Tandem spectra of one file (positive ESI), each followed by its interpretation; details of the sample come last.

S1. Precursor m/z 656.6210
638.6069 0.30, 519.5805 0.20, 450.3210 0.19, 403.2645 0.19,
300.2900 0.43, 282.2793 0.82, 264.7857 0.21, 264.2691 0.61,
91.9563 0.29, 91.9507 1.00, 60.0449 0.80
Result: Ion formula C40H82NO5+; adduct and structure open. Likely class: Sphingolipids. Estimated probability 0.96. Elutes at 14.2 min. Collision energy 27.5.

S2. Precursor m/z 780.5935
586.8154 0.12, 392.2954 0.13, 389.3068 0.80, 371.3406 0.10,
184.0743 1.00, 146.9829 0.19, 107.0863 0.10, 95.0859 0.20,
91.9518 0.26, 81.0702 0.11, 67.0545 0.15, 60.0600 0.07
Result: Fragment formulas: 389.3068 C25H41O3+, 184.0743 C5H15NO4P+, 95.0859 C7H11+. Tentative composition C45H83NO7P+. Likely class: Glycerophospholipids. Estimated probability 0.77. Elutes at 14.2 min. Collision energy 27.5.

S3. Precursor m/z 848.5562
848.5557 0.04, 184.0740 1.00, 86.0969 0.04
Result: Likely the lipid PC 38:4 (C46H84NO8P, [M+K]+). This ion alone may not settle the call. Estimated probability 0.75. The spectrum may be mixed. Elutes at 14.3 min. Collision energy 27.5.

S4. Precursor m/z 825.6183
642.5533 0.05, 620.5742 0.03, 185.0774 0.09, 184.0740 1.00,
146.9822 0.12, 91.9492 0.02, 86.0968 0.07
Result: Tentative composition C47H87NO8P+. The spectrum may be mixed. Elutes at 14.3 min. Collision energy 27.5.

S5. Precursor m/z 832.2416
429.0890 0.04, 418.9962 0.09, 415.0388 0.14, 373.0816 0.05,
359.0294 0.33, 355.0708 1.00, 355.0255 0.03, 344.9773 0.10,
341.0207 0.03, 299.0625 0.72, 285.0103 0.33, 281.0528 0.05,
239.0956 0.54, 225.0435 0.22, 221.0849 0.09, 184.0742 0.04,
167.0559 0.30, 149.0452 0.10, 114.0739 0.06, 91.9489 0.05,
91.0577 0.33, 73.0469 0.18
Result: Likely siloxane background ion. Estimated probability 0.95. Elutes at 14.3 min. Collision energy 27.5.

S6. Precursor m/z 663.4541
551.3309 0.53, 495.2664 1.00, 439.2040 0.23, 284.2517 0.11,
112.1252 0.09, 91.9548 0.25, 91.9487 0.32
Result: Likely Tris(2,4-di-tert-butylphenyl)phosphate, CC(C)(C)c1ccc(OP(=O)(Oc2ccc(C(C)(C)C)cc2C(C)(C)C)Oc2ccc(C(C)(C)C)cc2C(C)(C)C)c(C(C)(C)C)c1 or a close isomer (C42H63O4P, [M+H]+). Estimated probability 0.83. Elutes at 14.4 min. Collision energy 27.5.
Structure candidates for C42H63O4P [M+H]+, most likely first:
Tris(2,4-di-tert-butylphenyl)phosphate, CC(C)(C)c1ccc(OP(=O)(Oc2ccc(C(C)(C)C)cc2C(C)(C)C)Oc2ccc(C(C)(C)C)cc2C(C)(C)C)c(C(C)(C)C)c1, p=38%
tris(3,5-ditert-butylphenyl) phosphate, CC(C)(C)c1cc(OP(=O)(Oc2cc(C(C)(C)C)cc(C(C)(C)C)c2)Oc2cc(C(C)(C)C)cc(C(C)(C)C)c2)cc(C(C)(C)C)c1, p=7%
other, p=55%

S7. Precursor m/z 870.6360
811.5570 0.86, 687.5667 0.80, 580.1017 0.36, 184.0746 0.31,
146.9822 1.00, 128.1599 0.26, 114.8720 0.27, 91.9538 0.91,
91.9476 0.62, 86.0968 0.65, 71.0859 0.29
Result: Tentative composition C50H90NNaO7P+. This ion alone may not settle the call. Elutes at 14.2 min. Collision energy 27.5.

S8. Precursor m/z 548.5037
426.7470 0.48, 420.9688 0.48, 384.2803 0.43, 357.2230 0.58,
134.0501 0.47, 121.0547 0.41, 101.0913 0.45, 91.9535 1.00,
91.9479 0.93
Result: Ion formula C35H66NO3+; adduct and structure open. This scan alone may not settle the call. Much of the strong signal is not assigned to this ion. Elutes at 14.3 min. Collision energy 27.5.

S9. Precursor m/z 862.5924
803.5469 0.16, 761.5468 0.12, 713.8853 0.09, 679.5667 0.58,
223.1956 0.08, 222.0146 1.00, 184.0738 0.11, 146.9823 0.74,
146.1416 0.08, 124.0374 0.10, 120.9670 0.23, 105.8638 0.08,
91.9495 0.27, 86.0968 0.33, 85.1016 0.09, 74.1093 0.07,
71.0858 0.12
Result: Tentative composition C47H86NNaO9P+. This ion alone may not settle the call. Estimated probability 0.66. The spectrum may be mixed. Elutes at 14.3 min. Collision energy 27.5.

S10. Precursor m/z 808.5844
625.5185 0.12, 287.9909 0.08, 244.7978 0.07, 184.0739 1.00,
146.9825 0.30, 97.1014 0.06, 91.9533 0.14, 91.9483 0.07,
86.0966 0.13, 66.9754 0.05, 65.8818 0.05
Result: Ion formula C46H83NO8P+; adduct and structure open. This scan alone may not settle the call. Estimated probability 0.94. Elutes at 14.4 min. Collision energy 27.5.

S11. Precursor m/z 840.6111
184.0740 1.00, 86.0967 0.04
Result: Tentative composition C45H88NNaO9P+. This ion alone may not settle the call. Estimated probability 0.61. The spectrum may be mixed. Elutes at 14.4 min. Collision energy 27.5.

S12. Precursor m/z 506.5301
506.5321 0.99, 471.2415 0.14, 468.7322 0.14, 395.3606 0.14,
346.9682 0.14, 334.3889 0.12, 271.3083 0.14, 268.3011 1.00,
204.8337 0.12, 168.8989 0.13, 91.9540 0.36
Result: [M+H]+ of C34H67NO; a weak lead is N-[(Z)-octadec-9-enyl]hexadecanamide, CCCCCCCCC=CCCCCCCCCNC(=O)CCCCCCCCCCCCCCC or something close to it. Elutes at 14.3 min. Collision energy 27.5.

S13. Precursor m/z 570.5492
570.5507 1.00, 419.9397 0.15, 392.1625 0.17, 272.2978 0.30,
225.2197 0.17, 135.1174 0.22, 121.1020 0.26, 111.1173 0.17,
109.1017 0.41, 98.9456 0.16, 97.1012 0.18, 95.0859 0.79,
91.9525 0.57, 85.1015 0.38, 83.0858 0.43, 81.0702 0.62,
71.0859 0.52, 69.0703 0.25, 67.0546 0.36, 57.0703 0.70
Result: Fragments with one fitting formula: 109.1017 C8H13+, 95.0859 C7H11+, 85.1015 C6H13+, 83.0858 C6H11+, 81.0702 C6H9+, 71.0859 C5H11+, 67.0546 C5H7+, 57.0703 C4H9+. Formula candidates: C35H72NO4+ (score 0.27, explains 78%). Elutes at 14.2 min. Collision energy 27.5.

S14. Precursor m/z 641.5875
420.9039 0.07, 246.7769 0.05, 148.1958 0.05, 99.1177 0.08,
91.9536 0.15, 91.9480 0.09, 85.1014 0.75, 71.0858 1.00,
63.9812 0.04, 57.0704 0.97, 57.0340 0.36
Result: Formula candidates: C43H77O3+ (score 0.86, explains 70%). If right, neutral C43H76O3, [M+H]+. If C43H77O3+: main product ions: 85.1014 C6H13+, 71.0858 C5H11+, 57.0704 C4H9+. Elutes at 14.3 min. Collision energy 27.5.

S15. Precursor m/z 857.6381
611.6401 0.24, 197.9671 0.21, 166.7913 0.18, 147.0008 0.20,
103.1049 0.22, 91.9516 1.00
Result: Tentative composition C52H90O7P+. This ion alone may not settle the call. Much of the strong signal is not assigned to this ion. Elutes at 14.3 min. Collision energy 27.5.

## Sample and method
MS platform: Thermo Q Exactive Orbitrap
Run type: pooled QC
This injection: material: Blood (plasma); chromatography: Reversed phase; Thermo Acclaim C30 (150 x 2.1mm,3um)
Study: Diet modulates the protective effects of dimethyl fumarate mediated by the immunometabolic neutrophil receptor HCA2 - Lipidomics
